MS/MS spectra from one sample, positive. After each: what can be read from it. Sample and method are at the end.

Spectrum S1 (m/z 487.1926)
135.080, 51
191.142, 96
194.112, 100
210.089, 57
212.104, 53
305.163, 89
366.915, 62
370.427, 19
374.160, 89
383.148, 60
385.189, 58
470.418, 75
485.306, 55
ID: Ranked ion formulas (unconfirmed): C26H31O9+ (73% of fragment height); C24H32NaO9+ (73% of fragment height). Retention 6.8 min.

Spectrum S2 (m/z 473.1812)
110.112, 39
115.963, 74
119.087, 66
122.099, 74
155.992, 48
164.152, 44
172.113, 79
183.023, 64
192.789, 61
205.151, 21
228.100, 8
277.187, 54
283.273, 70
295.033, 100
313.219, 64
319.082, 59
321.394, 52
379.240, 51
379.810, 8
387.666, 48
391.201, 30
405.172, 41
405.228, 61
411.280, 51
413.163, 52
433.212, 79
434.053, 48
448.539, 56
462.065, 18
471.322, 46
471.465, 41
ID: Precursor loses C2H4O2 to 413.163. By mass alone: 122.099 C8H12N+. Retention 6.5 min.

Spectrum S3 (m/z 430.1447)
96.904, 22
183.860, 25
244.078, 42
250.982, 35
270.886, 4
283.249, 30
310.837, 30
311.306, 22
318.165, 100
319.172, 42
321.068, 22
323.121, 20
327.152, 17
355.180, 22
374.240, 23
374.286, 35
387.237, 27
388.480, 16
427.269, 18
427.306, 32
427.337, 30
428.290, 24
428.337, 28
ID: Not annotated. Retention 7.4 min.

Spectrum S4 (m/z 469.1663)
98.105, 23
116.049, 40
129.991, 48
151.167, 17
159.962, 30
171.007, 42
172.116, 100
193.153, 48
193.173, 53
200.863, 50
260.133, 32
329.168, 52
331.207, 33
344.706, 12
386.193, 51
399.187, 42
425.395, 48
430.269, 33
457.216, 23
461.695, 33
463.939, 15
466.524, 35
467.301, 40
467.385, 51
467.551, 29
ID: Ranked ion formulas (unconfirmed): C22H30KN4O3S+ (62% of fragment height). The first would be C22H30N4O3S as [M+K]+. If C22H30KN4O3S+: fragments: 399.187 C21H27N4O2S+, 386.193 C21H28N3O2S+, 260.133 C12H22NO3S+, 193.173 C12H21N2+, 193.153 C8H21N2O3+, 172.116 C9H18NS+, 129.991 C2H5KNO3+, 116.049 C8H6N+. Retention 8.9 min.

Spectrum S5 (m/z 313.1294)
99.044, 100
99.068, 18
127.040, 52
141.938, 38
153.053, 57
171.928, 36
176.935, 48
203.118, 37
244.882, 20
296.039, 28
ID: Ranked ion formulas (unconfirmed): C16H17N4O3+ (55% of fragment height). Retention 7.3 min.

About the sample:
MS platform: maXis
Method: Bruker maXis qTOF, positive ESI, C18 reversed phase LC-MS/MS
Run type: standard
Material: natural product library compound MLS001049018
Dataset: NIH Natural Products Library
